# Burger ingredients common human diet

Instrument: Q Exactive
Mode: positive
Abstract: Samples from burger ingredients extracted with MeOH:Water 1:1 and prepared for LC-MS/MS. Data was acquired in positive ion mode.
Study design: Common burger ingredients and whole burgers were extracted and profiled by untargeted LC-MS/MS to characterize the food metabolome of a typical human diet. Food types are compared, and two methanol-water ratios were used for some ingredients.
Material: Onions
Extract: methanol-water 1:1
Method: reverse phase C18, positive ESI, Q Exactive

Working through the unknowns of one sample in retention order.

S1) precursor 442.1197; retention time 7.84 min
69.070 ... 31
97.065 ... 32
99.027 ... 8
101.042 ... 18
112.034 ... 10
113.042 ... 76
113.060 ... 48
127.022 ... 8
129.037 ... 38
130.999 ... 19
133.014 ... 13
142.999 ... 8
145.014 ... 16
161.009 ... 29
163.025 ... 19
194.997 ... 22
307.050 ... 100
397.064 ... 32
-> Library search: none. Ranked ion formulas (unconfirmed): C16H28NO9S2+ (95% of fragment height). Mass differences fit C2H7N to 397.064. Low-mass fragments fit 113.060 C6H9O2+, 97.065 C6H9O+, 69.070 C5H9+.

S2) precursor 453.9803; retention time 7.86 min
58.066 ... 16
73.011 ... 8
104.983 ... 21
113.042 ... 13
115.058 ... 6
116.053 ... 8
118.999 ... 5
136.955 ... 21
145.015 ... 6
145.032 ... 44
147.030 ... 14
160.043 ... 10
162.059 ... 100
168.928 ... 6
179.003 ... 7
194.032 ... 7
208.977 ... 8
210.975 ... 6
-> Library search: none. No formula scored well. Low-mass fragments fit 58.066 C3H8N+.

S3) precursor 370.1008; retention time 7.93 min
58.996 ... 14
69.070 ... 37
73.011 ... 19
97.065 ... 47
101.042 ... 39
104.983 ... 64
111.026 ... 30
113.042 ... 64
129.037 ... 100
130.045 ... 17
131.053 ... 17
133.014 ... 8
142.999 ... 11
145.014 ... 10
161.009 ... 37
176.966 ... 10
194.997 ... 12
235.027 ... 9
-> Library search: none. No formula scored well. Low-mass fragments fit 97.065 C6H9O+, 69.070 C5H9+.

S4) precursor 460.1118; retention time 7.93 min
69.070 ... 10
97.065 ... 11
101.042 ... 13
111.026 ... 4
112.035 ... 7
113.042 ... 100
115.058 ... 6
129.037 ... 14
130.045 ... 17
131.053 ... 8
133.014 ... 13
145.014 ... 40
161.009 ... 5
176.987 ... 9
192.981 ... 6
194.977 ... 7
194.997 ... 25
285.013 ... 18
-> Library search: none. No formula scored well. Low-mass fragments fit 97.065 C6H9O+, 69.070 C5H9+.

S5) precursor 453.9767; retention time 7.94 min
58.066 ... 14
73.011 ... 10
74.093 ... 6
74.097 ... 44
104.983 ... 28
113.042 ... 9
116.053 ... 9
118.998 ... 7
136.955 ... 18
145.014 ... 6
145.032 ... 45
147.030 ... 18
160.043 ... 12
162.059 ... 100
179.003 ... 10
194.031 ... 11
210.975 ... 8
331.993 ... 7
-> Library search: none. No formula scored well. Low-mass fragments fit 74.097 C4H12N+, 58.066 C3H8N+.

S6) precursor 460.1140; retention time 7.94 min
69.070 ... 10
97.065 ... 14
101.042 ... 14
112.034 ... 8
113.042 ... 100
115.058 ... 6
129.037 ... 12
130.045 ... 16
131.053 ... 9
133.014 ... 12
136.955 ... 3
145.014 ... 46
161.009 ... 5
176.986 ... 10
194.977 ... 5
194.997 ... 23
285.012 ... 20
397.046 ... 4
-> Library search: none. No formula scored well. Low-mass fragments fit 97.065 C6H9O+, 69.070 C5H9+.

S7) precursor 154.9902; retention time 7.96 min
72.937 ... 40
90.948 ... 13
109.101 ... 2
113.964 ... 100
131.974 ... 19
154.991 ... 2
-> Reads as inorganic or metal-containing ion.

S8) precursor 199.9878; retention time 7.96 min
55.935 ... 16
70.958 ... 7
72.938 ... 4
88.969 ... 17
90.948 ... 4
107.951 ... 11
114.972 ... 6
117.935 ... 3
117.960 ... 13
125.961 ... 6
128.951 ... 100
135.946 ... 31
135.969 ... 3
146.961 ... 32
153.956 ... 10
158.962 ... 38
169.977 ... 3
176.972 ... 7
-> Reads as inorganic or metal-containing ion.

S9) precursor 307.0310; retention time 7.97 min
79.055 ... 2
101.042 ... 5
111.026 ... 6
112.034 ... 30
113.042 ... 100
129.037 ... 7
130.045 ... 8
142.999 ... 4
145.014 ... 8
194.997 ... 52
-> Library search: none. Ranked ion formulas (unconfirmed): C11H15O6S2+ (100% of fragment height).

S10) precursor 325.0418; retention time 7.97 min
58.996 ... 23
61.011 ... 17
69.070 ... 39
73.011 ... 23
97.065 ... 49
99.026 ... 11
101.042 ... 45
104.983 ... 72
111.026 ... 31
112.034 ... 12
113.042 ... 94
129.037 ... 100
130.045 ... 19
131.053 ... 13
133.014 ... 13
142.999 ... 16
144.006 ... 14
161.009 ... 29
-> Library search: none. Ranked ion formulas (unconfirmed): C12H13N4O3S2+ (100% of fragment height). Low-mass fragments fit 97.065 C6H9O+, 69.070 C5H9+.

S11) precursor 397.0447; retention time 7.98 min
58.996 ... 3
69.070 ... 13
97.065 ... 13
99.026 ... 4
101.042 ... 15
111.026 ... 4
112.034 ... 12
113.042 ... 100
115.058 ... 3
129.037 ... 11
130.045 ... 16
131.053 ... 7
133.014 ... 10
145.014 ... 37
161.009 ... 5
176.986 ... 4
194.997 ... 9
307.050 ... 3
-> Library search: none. Ranked ion formulas (unconfirmed): C14H13N4O8S+ (100% of fragment height). The first would be C14H12N4O8S as [M+H]+. Assuming C14H13N4O8S+: fragments: 129.037 C6H9OS+, 113.042 C6H9S+, 111.026 C6H7S+, 99.026 C5H7S+, 97.065 C6H9O+.

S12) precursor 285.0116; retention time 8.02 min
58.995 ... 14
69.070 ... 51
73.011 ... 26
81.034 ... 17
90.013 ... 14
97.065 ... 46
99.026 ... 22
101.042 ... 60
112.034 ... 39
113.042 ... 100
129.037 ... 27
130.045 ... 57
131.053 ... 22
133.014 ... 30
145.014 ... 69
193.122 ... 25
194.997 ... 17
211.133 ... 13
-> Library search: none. Ranked ion formulas (unconfirmed): C9H9N4O3S2+ (81% of fragment height). Low-mass fragments fit 81.034 C5H5O+, 69.070 C5H9+.

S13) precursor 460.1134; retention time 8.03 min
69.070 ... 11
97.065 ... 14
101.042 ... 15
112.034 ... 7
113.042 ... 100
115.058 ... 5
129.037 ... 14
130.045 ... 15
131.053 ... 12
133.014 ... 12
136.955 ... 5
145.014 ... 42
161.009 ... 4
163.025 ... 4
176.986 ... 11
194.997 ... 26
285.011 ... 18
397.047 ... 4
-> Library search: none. No formula scored well. Low-mass fragments fit 97.065 C6H9O+, 69.070 C5H9+.

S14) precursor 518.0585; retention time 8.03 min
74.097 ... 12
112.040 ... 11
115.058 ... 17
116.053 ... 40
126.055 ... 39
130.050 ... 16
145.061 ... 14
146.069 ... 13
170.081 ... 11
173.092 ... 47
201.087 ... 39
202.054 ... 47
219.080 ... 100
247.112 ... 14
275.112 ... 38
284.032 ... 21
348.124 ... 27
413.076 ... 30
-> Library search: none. No formula scored well. Low-mass fragments fit 173.092 C7H13N2O3+, 145.061 C5H9N2O3+, 130.050 C5H8NO3+, 126.055 C6H8NO2+, 112.040 C5H6NO2+, 74.097 C4H12N+.

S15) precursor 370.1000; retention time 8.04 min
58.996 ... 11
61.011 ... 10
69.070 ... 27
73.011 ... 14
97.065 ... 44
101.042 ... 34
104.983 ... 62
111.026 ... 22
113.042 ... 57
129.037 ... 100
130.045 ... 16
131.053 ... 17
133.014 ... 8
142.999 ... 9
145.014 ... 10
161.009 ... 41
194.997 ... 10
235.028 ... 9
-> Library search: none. No formula scored well. Low-mass fragments fit 97.065 C6H9O+, 69.070 C5H9+.

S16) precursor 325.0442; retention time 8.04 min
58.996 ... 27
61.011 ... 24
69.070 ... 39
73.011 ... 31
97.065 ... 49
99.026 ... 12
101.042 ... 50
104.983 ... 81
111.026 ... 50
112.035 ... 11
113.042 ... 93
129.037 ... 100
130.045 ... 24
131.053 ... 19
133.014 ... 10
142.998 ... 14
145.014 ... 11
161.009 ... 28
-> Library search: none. No formula scored well. Low-mass fragments fit 97.065 C6H9O+, 69.070 C5H9+.

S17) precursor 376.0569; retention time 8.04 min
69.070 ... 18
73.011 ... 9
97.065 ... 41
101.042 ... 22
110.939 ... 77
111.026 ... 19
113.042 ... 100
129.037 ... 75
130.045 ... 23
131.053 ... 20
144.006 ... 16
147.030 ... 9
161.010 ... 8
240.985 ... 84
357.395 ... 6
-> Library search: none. No formula scored well. Low-mass fragments fit 97.065 C6H9O+, 69.070 C5H9+.

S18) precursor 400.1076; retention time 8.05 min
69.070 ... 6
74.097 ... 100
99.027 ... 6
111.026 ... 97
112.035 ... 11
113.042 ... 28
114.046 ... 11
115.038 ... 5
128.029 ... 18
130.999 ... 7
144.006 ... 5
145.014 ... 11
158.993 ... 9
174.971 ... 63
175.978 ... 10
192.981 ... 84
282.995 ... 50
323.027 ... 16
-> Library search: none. No formula scored well. Low-mass fragments fit 145.014 C5H5O5+, 74.097 C4H12N+, 69.070 C5H9+.

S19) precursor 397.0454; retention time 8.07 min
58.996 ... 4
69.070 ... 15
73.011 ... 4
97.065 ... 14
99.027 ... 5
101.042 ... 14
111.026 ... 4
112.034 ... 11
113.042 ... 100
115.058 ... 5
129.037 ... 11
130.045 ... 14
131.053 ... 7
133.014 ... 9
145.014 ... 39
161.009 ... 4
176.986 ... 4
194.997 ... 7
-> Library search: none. Ranked ion formulas (unconfirmed): C14H13N4O8S+ (100% of fragment height). Low-mass fragments fit 97.065 C6H9O+, 69.070 C5H9+.

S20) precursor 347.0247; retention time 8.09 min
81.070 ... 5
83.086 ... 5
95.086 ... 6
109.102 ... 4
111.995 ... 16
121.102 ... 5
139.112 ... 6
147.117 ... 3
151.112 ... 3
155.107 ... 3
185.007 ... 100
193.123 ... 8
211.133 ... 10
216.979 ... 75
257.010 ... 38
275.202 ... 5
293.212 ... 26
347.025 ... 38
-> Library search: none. No formula scored well. Low-mass fragments fit 139.112 C9H15O+, 95.086 C7H11+, 83.086 C6H11+.

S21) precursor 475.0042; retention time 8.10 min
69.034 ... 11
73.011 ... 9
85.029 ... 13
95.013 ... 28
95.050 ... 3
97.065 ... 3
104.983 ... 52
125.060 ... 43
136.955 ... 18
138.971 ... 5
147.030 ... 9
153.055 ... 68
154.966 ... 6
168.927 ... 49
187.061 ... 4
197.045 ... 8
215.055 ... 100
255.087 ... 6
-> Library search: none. No formula scored well. Low-mass fragments fit 153.055 C8H9O3+, 125.060 C7H9O2+, 95.013 C5H3O2+, 85.029 C4H5O2+, 69.034 C4H5O+.

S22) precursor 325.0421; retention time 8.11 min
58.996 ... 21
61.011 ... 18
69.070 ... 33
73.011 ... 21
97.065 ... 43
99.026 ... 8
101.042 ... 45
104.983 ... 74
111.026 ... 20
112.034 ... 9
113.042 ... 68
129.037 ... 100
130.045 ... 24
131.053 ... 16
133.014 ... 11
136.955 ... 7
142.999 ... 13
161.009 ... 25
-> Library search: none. No formula scored well. Low-mass fragments fit 97.065 C6H9O+, 69.070 C5H9+.

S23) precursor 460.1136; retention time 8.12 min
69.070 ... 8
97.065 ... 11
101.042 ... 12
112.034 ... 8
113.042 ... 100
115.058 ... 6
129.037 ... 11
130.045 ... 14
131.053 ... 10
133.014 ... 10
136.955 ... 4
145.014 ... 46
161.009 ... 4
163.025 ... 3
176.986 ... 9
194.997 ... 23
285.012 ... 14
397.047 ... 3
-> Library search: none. No formula scored well. Low-mass fragments fit 97.065 C6H9O+, 69.070 C5H9+.

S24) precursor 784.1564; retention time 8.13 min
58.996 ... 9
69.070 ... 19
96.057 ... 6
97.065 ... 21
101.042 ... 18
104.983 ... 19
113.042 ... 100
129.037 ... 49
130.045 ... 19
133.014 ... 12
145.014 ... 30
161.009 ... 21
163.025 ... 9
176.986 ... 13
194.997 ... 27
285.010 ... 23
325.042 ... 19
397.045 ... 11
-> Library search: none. No formula scored well. Low-mass fragments fit 97.065 C6H9O+, 69.070 C5H9+.

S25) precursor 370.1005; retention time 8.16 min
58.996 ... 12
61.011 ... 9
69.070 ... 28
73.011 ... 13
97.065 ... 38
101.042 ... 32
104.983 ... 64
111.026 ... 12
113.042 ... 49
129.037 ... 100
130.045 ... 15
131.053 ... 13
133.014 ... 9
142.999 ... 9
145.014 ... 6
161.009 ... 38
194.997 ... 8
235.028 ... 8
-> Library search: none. Ranked ion formulas (unconfirmed): C13H24NO7S2+ (97% of fragment height). Low-mass fragments fit 97.065 C6H9O+, 69.070 C5H9+.
